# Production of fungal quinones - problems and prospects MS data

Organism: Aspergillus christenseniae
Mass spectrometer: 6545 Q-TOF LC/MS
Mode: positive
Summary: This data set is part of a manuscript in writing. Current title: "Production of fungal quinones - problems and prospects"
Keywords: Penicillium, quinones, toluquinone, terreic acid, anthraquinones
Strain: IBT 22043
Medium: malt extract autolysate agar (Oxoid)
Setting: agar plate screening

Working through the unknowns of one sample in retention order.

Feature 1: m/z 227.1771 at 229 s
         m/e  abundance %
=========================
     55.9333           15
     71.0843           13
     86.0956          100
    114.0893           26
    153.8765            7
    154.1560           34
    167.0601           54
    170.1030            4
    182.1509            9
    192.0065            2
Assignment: Ion formula C12H23N2O2+; adduct and structure open. This scan alone may not settle the call. Much of the strong signal is not assigned to this ion.

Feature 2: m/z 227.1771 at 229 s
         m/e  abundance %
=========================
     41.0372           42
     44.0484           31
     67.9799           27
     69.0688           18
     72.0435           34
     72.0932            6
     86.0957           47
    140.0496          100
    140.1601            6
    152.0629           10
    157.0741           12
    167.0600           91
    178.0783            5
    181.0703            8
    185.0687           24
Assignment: Ion formula C12H23N2O2+; adduct and structure open. This scan alone may not settle the call. Much of the strong signal is not assigned to this ion.

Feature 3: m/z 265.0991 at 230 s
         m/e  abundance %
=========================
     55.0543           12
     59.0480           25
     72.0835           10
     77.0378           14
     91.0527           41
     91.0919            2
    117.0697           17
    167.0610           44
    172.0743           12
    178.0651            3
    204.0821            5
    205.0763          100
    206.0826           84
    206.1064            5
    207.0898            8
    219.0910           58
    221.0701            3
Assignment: Ion formula C16H13N2O2+; adduct and structure open. Estimated probability 1.00.
Annotated peaks: m/z 55.0543 C4H7+ | m/z 77.0378 C6H5+ | m/z 91.0527 C7H7+ | m/z 117.0697 C9H9+ | m/z 172.0743 C11H10NO+ (loss of C5H3NO) | m/z 206.0826 C14H10N2+• | m/z 207.0898 C14H11N2+ (loss of C2H2O2) | m/z 219.0910 C15H11N2+ (loss of CH2O2)

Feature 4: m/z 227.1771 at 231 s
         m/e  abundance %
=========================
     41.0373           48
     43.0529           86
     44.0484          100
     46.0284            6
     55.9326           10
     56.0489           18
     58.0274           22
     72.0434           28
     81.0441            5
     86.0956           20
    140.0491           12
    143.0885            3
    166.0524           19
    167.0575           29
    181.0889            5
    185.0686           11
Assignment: Ion formula C12H23N2O2+; adduct and structure open. This scan alone may not settle the call.

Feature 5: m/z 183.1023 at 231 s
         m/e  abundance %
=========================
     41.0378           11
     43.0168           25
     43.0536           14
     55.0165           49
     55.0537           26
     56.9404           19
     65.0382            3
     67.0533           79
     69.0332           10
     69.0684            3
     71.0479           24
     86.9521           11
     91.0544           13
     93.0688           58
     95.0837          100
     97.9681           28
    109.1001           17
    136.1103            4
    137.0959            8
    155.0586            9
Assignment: Ion C10H15O3+, likely [M+H]+ of C10H14O3; structure open. Estimated probability 0.87.
Annotated peaks: m/z 41.0378 C3H5+ | m/z 43.0168 C2H3O+ | m/z 43.0536 C3H7+ | m/z 55.0165 C3H3O+ | m/z 55.0537 C4H7+ | m/z 67.0533 C5H7+ | m/z 69.0332 C4H5O+ | m/z 71.0479 C4H7O+ | m/z 91.0544 C7H7+ (loss of C3H8O3) | m/z 93.0688 C7H9+ (loss of C3H6O3) | m/z 109.1001 C8H13+ (loss of C2H2O3) | m/z 137.0959 C9H13O+ (loss of CH2O2)

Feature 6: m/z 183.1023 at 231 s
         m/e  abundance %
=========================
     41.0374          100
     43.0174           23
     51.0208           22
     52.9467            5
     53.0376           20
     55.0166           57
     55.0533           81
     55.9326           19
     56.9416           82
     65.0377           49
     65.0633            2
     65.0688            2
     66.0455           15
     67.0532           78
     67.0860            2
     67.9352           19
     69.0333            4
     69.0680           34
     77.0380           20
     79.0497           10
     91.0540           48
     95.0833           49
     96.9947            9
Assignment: Ion C10H15O3+, likely [M+H]+ of C10H14O3; structure open. Estimated probability 0.84.
Annotated peaks: m/z 41.0374 C3H5+ | m/z 43.0174 C2H3O+ | m/z 53.0376 C4H5+ | m/z 55.0166 C3H3O+ | m/z 55.0533 C4H7+ | m/z 65.0377 C5H5+ | m/z 67.0532 C5H7+ | m/z 77.0380 C6H5+ | m/z 91.0540 C7H7+ (loss of C3H8O3)

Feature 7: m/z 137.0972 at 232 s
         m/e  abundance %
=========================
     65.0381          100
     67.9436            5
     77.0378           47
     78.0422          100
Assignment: Ion C9H13O+, likely [M+H]+ of C9H12O; structure open. Estimated probability 0.92.
Annotated peaks: m/z 65.0381 C5H5+ (loss of C4H8O) | m/z 77.0378 C6H5+ (loss of C3H8O)
Candidates for C9H12O [M+H]+, with the chance of each: 4-Ethylanisole, CCc1ccc(OC)cc1 (0.06) | Mesitol, Cc1cc(C)c(O)c(C)c1 (0.06) | 1-ethyl-3-methoxybenzene, CCc1cccc(OC)c1 (0.05) | none of these (0.83)

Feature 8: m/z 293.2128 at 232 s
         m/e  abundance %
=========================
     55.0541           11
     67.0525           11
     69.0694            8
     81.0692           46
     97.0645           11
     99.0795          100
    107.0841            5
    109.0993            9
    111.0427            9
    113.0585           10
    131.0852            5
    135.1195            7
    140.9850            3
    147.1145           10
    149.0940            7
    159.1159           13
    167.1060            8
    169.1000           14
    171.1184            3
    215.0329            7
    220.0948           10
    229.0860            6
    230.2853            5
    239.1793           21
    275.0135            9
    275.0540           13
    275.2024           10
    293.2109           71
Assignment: Ion C18H29O3+, likely [M+H]+ of C18H28O3; structure open. Estimated probability 0.71.
Annotated peaks: m/z 55.0541 C4H7+ | m/z 69.0694 C5H9+ | m/z 81.0692 C6H9+ | m/z 97.0645 C6H9O+ | m/z 99.0795 C6H11O+ | m/z 107.0841 C8H11+ | m/z 111.0427 C6H7O2+ | m/z 113.0585 C6H9O2+ | m/z 131.0852 C10H11+ | m/z 149.0940 C10H13O+ | m/z 159.1159 C12H15+ | m/z 167.1060 C10H15O2+ | m/z 293.2109 precursor

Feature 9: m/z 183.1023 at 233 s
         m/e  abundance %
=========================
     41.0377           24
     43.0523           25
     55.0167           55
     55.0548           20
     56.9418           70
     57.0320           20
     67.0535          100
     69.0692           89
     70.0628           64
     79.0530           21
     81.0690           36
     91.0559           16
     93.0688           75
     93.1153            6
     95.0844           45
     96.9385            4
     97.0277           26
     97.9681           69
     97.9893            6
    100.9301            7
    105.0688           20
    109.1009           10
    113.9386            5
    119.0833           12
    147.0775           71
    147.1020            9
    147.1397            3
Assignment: Ion C10H15O3+, likely [M+H]+ of C10H14O3; structure open. Estimated probability 0.82.
Annotated peaks: m/z 41.0377 C3H5+ | m/z 55.0167 C3H3O+ | m/z 55.0548 C4H7+ | m/z 67.0535 C5H7+ | m/z 69.0692 C5H9+ | m/z 79.0530 C6H7+ | m/z 81.0690 C6H9+ | m/z 93.0688 C7H9+ (loss of C3H6O3) | m/z 95.0844 C7H11+ (loss of C3H4O3) | m/z 97.0277 C5H5O2+ (loss of C5H10O) | m/z 105.0688 C8H9+ (loss of C2H6O3) | m/z 109.1009 C8H13+ (loss of C2H2O3)

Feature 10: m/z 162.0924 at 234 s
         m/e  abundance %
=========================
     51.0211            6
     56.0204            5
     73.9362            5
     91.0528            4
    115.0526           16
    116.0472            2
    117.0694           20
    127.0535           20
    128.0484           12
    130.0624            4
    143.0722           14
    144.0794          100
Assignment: Likely Indole-3-ethanol, OCCc1c[nH]c2ccccc12 (C10H11NO, [M+H]+). Class: Indoles and derivatives. Estimated probability 0.74.
Annotated peaks: m/z 115.0526 C9H7+ (loss of CH5NO) | m/z 117.0694 C9H9+ (loss of CH3NO) | m/z 127.0535 C10H7+ (loss of H2O + NH3) | m/z 128.0484 C9H6N+ (loss of CH6O) | m/z 143.0722 C10H9N+• | m/z 144.0794 C10H10N+ (loss of H2O)
Candidates for C10H11NO [M+H]+, with the chance of each: Indole-3-ethanol, OCCc1c[nH]c2ccccc12 (0.74) | none of these (0.26)

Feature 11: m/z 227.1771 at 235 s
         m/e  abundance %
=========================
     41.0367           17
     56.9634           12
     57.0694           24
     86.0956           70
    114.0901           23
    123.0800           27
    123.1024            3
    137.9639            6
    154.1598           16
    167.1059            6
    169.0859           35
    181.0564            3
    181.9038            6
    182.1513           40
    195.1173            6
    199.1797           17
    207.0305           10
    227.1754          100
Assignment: Ion C12H23N2O2+, likely [M+H]+ of C12H22N2O2; structure open. Class: Carboxylic acids and derivatives. Estimated probability 0.73.
Annotated peaks: m/z 57.0694 C4H9+ | m/z 86.0956 C5H12N+ | m/z 114.0901 C6H12NO+ | m/z 123.0800 C8H11O+ | m/z 167.1059 C10H15O2+ (loss of C2H8N2) | m/z 199.1797 C11H23N2O+ (loss of CO) | m/z 227.1754 precursor
Candidates, with the chance of each: Cyclo(L-leucyl-leucyl), CC(C)CC1NC(=O)C(CC(C)C)NC1=O as [M+H]+ (0.28) | Cyclo-(Leu-Ile), CCC(C)C1N=C(O)C(CC(C)C)N=C1O as [M+H]+ (0.25) | Leucylleucine, CC(C)CC(N)C(=O)NC(CC(C)C)C(=O)O as [M+H-H2O]+ (0.08) | none of these (0.39)

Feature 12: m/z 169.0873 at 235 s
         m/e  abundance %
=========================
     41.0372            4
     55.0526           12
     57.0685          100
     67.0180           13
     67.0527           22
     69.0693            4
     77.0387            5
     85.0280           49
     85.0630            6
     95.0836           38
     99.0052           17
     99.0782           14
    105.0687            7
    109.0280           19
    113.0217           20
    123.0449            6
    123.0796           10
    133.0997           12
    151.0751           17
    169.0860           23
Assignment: Ion C9H13O3+, likely [M+H]+ of C9H12O3; structure open. This scan alone may not settle the call. Estimated probability 0.80.
Annotated peaks: m/z 57.0685 C4H9+ | m/z 67.0180 C4H3O+ | m/z 69.0693 C5H9+ | m/z 77.0387 C6H5+ (loss of C3H8O3) | m/z 85.0280 C4H5O2+ (loss of C5H8O) | m/z 105.0687 C8H9+ (loss of CH2O2 + H2O) | m/z 109.0280 C6H5O2+ (loss of C3H8O) | m/z 113.0217 C5H5O3+ (loss of C4H8) | m/z 123.0796 C8H11O+ (loss of CH2O2) | m/z 151.0751 C9H11O2+ (loss of H2O) | m/z 169.0860 precursor
Candidates for C9H12O3 [M+H]+, with the chance of each: furan-3-yl 2,2-dimethylpropanoate, CC(C)(C)C(=O)Oc1ccoc1 (0.12) | 2-(furan-2-yloxy)oxane, c1coc(OC2CCCCO2)c1 (0.06) | none of these (0.82)

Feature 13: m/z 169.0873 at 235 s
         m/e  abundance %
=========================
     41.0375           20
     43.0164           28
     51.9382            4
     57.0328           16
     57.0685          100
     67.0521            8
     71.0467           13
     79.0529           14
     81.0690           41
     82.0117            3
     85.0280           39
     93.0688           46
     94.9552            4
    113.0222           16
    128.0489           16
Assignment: Ion C9H13O3+, likely [M+H]+ of C9H12O3; structure open. Estimated probability 0.78.
Annotated peaks: m/z 41.0375 C3H5+ | m/z 57.0328 C3H5O+ | m/z 57.0685 C4H9+ | m/z 79.0529 C6H7+ (loss of C3H6O3) | m/z 81.0690 C6H9+ (loss of C3H4O3) | m/z 85.0280 C4H5O2+ (loss of C5H8O) | m/z 93.0688 C7H9+ (loss of C2H4O3) | m/z 113.0222 C5H5O3+ (loss of C4H8)

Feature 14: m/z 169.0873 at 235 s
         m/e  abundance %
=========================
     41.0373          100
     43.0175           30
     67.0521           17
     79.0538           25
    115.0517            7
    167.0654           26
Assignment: Tentative composition C9H13O3+. Estimated probability 0.62.
Annotated peaks: m/z 41.0373 C3H5+ | m/z 43.0175 C2H3O+ | m/z 79.0538 C6H7+ (loss of C3H6O3)
Candidates for C9H12O3 [M+H]+, with the chance of each: 2,6-Dimethoxy-4-methylphenol, COc1cc(C)cc(OC)c1O (0.15) | none of these (0.85)

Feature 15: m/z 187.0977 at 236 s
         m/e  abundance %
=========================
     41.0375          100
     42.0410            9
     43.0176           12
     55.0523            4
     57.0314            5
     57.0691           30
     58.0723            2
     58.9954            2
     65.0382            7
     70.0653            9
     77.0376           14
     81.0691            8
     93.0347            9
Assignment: Tentative composition C9H15O4+. Estimated probability 0.65.
Annotated peaks: m/z 41.0375 C3H5+ | m/z 43.0176 C2H3O+ | m/z 57.0691 C4H9+ | m/z 65.0382 C5H5+ | m/z 77.0376 C6H5+ | m/z 81.0691 C6H9+

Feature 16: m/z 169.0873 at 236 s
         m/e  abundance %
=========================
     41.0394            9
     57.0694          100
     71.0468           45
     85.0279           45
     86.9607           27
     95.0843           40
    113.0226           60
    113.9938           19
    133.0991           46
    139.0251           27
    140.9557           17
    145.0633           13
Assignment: Ion C9H13O3+, likely [M+H]+ of C9H12O3; structure open. Estimated probability 0.72.
Annotated peaks: m/z 57.0694 C4H9+ | m/z 85.0279 C4H5O2+ (loss of C5H8O) | m/z 95.0843 C7H11+ (loss of C2H2O3) | m/z 113.0226 C5H5O3+ (loss of C4H8)
